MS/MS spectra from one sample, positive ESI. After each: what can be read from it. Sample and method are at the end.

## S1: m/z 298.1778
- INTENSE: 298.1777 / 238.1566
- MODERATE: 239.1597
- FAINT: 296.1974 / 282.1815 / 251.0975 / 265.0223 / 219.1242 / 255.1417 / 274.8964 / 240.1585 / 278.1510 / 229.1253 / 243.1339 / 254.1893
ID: Ranked ion formulas (unconfirmed): C14H24N3O4+ (40% of fragment height). tR 0.6 min.

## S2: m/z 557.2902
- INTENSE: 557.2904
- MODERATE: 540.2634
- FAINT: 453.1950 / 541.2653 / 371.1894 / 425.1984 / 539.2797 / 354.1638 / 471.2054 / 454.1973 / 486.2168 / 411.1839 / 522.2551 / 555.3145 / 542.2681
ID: No confident match or formula. tR 0.7 min.

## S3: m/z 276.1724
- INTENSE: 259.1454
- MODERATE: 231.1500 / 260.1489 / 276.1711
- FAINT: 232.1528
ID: Ion formula probably C15H22N3O2+. This scan alone may not settle the call. tR 0.7 min.

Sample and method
Species: Streptomyces sp. S29
MS platform: Bruker maXis II
Preparation in this study: Sec-butanol extracts of ISP2 cultures, desferrioxamine-rich fractions, LC-MS on a Bruker maXis II.
Treatment: monoculture (no partner)
Medium: ISP2
Dataset: Lupine rhizosphere culture collection - Streptomyces sp. S29 coculture dataset
Tags: Streptomyces, Actinobacteria, Coculture, siderophores
